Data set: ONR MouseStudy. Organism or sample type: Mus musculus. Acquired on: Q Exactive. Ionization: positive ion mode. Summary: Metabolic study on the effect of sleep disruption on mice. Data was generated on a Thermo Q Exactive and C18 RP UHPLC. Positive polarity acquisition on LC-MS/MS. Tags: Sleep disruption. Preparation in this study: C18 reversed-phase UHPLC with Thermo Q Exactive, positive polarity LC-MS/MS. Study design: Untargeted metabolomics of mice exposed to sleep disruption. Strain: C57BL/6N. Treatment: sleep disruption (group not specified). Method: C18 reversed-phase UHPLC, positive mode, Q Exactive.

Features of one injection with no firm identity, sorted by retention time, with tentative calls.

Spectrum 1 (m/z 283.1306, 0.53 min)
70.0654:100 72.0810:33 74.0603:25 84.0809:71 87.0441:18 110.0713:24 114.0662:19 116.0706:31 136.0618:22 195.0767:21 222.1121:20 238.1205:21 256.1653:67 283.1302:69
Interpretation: [M+H]+ of C13H18N2O5; a weak lead is Thr-Tyr, CC(O)C(N)C(=O)NC(Cc1ccc(O)cc1)C(=O)O or something close to it. This scan alone may not settle the call. Estimated probability 0.51.
Structure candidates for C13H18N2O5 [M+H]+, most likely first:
  Thr-Tyr, CC(O)C(N)C(=O)NC(Cc1ccc(O)cc1)C(=O)O (51%)
  none of these (49%)
Peak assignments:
  70.0654 = C4H8N+
  72.0810 = C4H10N+
  74.0603 = C3H8NO+
  84.0809 = C5H10N+
  87.0441 = C4H7O2+
  116.0706 = C5H10NO2+
  136.0618 = C4H10NO4+
  195.0767 = C9H11N2O3+ (C4H8O2 lost)
  222.1121 = C12H16NO3+ (CH3NO2 lost)
  283.1302 = precursor

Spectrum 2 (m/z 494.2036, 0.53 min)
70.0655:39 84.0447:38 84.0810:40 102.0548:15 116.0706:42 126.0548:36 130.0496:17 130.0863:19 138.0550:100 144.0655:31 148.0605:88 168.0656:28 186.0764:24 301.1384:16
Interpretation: Small ions: 144.0655 C6H10NO3+, 130.0496 C5H8NO3+, 116.0706 C5H10NO2+, 102.0548 C4H8NO2+, 84.0810 C5H10N+, 84.0447 C4H6NO+, 70.0655 C4H8N+. Ranked ion formulas (unconfirmed): C24H32NO10+ 0.19. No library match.

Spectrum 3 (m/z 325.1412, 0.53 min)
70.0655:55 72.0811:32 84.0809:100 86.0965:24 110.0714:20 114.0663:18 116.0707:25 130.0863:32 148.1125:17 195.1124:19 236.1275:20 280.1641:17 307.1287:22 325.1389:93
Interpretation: Ion formula probably C15H21N2O6+. This scan alone may not settle the call. Estimated probability 0.74.
Peak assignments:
  70.0655 = C4H8N+
  72.0811 = C4H10N+
  84.0809 = C5H10N+
  86.0965 = C5H12N+
  116.0707 = C5H10NO2+
  130.0863 = C6H12NO2+
  148.1125 = C10H14N+
  195.1124 = C10H15N2O2+
  236.1275 = C13H18NO3+ (C2H3NO3 lost)
  307.1287 = C15H19N2O5+ (H2O lost)
  325.1389 = precursor

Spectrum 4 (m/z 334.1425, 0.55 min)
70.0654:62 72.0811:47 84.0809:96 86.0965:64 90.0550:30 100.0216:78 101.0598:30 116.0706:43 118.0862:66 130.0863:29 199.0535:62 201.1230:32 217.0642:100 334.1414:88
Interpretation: Ion formula probably C13H24N3O5S+. Estimated probability 0.70.
Peak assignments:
  70.0654 = C4H8N+
  72.0811 = C4H10N+
  84.0809 = C5H10N+
  86.0965 = C5H12N+
  90.0550 = C3H8NO2+
  100.0216 = C4H6NS+
  101.0598 = C5H9O2+
  116.0706 = C5H10NO2+
  118.0862 = C5H12NO2+
  130.0863 = C6H12NO2+
  199.0535 = C8H11N2O2S+
  201.1230 = C9H17N2O3+
  217.0642 = C8H13N2O3S+
  334.1414 = precursor

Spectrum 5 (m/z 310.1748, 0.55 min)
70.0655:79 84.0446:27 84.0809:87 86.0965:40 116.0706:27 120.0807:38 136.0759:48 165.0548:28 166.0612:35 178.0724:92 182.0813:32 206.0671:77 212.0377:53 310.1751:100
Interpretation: [M+H]+ of C15H23N3O4; a weak lead is Pro-Pro-Pro, O=C(O)C1CCCN1C(=O)C1CCCN1C(=O)C1CCCN1 or something close to it. Estimated probability 0.56.
Structure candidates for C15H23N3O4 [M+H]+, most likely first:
  Pro-Pro-Pro, O=C(O)C1CCCN1C(=O)C1CCCN1C(=O)C1CCCN1 (56%)
  none of these (44%)
Peak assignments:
  70.0655 = C4H8N+
  84.0446 = C4H6NO+
  84.0809 = C5H10N+
  86.0965 = C5H12N+
  116.0706 = C5H10NO2+
  120.0807 = C8H10N+
  136.0759 = C8H10NO+
  165.0548 = C9H9O3+
  166.0612 = C7H8N3O2+
  182.0813 = C9H12NO3+
  310.1751 = precursor

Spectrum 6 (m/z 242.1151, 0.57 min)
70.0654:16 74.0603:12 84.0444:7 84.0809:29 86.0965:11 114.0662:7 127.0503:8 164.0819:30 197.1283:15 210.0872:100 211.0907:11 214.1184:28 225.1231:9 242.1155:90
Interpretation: Ion formula probably C10H16N3O4+. This scan alone may not settle the call. Estimated probability 0.73.
Structure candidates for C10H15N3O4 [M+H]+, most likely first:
  COCCC(=O)NC(Cc1cnc[nH]1)C(=O)O (22%)
  none of these (78%)
Peak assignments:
  70.0654 = C4H8N+
  74.0603 = C3H8NO+
  84.0444 = C4H6NO+
  84.0809 = C5H10N+
  86.0965 = C5H12N+
  114.0662 = C4H8N3O+
  127.0503 = C5H7N2O2+
  164.0819 = C8H10N3O+ (C2H6O3 lost)
  210.0872 = C9H12N3O3+ (CH4O lost)
  214.1184 = C9H16N3O3+ (CO lost)
  242.1155 = precursor

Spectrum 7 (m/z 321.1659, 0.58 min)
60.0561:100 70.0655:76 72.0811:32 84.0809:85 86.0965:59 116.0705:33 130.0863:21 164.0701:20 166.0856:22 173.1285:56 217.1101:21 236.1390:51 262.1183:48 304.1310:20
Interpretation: Ion formula probably C13H25N2O7+. This scan alone may not settle the call. Estimated probability 0.89.
Peak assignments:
  70.0655 = C4H8N+
  72.0811 = C4H10N+
  84.0809 = C5H10N+
  86.0965 = C5H12N+
  116.0705 = C5H10NO2+
  130.0863 = C6H12NO2+
  164.0701 = C9H10NO2+
  166.0856 = C9H12NO2+
  173.1285 = C8H17N2O2+

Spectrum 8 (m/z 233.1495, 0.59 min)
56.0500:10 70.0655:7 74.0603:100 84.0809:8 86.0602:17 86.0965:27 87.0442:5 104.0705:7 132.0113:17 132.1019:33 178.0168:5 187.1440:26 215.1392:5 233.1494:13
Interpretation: C10H21N2O4+; most likely C10H20N2O4 as [M+H]+. No structure assigned. Estimated probability 0.94.
Structure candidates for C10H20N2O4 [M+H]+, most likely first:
  Threonylleucine, CC(C)CC(NC(=O)C(N)C(C)O)C(=O)O (30%)
  Thr-Ile, CCC(C)C(NC(=O)C(N)C(C)O)C(=O)O (10%)
  none of these (60%)
Peak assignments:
  56.0500 = C3H6N+
  70.0655 = C4H8N+
  74.0603 = C3H8NO+
  84.0809 = C5H10N+
  86.0602 = C4H8NO+
  86.0965 = C5H12N+
  87.0442 = C4H7O2+
  104.0705 = C4H10NO2+
  132.1019 = C6H14NO2+
  187.1440 = C9H19N2O2+ (CH2O2 lost)
  215.1392 = C10H19N2O3+ (H2O lost)
  233.1494 = precursor

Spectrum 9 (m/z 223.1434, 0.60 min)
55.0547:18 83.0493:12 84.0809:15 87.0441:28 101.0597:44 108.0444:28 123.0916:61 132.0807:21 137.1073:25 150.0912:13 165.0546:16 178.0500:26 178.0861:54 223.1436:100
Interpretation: Ion formula probably C12H19N2O2+. Estimated probability 0.70.
Peak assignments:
  55.0547 = C4H7+
  83.0493 = C5H7O+
  84.0809 = C5H10N+
  87.0441 = C4H7O2+
  101.0597 = C5H9O2+
  108.0444 = C6H6NO+
  123.0916 = C7H11N2+
  132.0807 = C9H10N+ (C3H9NO2 lost)
  137.1073 = C8H13N2+ (C4H6O2 lost)
  150.0912 = C9H12NO+ (C3H7NO lost)
  178.0861 = C10H12NO2+ (C2H7N lost)
  223.1436 = precursor

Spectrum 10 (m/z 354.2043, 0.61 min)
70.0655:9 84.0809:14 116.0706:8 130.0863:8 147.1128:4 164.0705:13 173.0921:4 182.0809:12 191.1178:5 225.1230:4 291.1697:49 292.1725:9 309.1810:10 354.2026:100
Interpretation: Small ions: 116.0706 C5H10NO2+, 84.0809 C5H10N+, 70.0655 C4H8N+. Ranked ion formulas (unconfirmed): C17H28N3O5+ 0.20. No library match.

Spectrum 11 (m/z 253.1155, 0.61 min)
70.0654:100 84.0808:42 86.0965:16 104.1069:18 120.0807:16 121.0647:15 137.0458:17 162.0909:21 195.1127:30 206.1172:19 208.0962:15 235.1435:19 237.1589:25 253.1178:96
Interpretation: Ion formula probably C10H18N2NaO4+. This scan alone may not settle the call. Estimated probability 0.69.
Structure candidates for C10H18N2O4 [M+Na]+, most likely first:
  N,N'-Diacetyl-lysine, CC(=O)NCCCCC(NC(C)=O)C(=O)O (28%)
  none of these (72%)
Peak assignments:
  70.0654 = C4H8N+
  84.0808 = C5H10N+
  86.0965 = C5H12N+
  104.1069 = C5H14NO+
  120.0807 = C8H10N+
  121.0647 = C8H9O+
  162.0909 = C10H12NO+ (H6NNaO3 lost)
  195.1127 = C10H15N2O2+ (H3NaO2 lost)
  208.0962 = C9H15NNaO3+ (CH3NO lost)
  253.1178 = precursor

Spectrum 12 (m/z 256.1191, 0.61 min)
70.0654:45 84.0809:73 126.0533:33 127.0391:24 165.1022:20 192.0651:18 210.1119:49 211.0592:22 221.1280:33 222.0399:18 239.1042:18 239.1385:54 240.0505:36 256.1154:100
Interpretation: Small ions: 84.0809 C5H10N+, 70.0654 C4H8N+. No formula scored well. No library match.

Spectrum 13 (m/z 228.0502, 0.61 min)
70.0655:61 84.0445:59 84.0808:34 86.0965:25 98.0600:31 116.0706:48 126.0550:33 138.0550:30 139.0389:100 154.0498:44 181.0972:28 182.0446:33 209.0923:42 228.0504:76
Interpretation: Ion formula probably C9H10NO6+. Estimated probability 0.76.
Peak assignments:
  84.0445 = C4H6NO+
  98.0600 = C5H8NO+
  126.0550 = C6H8NO2+
  138.0550 = C7H8NO2+ (C2H2O4 lost)
  139.0389 = C7H7O3+ (C2H3NO3 lost)
  154.0498 = C7H8NO3+ (C2H2O3 lost)
  182.0446 = C8H8NO4+ (CH2O2 lost)
  228.0504 = precursor

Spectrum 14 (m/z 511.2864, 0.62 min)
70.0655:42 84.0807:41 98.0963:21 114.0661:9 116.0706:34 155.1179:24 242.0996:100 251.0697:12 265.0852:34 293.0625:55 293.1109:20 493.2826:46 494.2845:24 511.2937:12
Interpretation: Ion formula probably C28H39N4O5+. This scan alone may not settle the call. Estimated probability 0.63.
Peak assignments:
  70.0655 = C4H8N+
  84.0807 = C5H10N+
  98.0963 = C6H12N+
  114.0661 = C4H8N3O+
  116.0706 = C5H10NO2+
  155.1179 = C8H15N2O+
  251.0697 = C16H11O3+
  265.0852 = C17H13O3+
  293.1109 = C14H17N2O5+
  493.2826 = C28H37N4O4+ (H2O lost)
  511.2937 = precursor

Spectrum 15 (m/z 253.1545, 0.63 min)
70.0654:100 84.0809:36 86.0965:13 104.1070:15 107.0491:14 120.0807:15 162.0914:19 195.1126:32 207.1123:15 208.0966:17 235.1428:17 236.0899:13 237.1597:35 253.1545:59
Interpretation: [M+H]+ of C13H20N2O3; a weak lead is NCCCCNC(Cc1ccc(O)cc1)C(=O)O or something close to it. Estimated probability 0.56.
Structure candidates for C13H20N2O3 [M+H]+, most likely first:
  NCCCCNC(Cc1ccc(O)cc1)C(=O)O (46%)
  none of these (54%)
Peak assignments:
  70.0654 = C4H8N+
  84.0809 = C5H10N+
  86.0965 = C5H12N+
  104.1070 = C5H14NO+
  107.0491 = C7H7O+
  120.0807 = C8H10N+
  162.0914 = C10H12NO+ (C3H9NO2 lost)
  195.1126 = C10H15N2O2+ (C3H6O lost)
  207.1123 = C11H15N2O2+ (C2H6O lost)
  208.0966 = C11H14NO3+ (C2H7N lost)
  235.1428 = C13H19N2O2+ (H2O lost)
  253.1545 = precursor
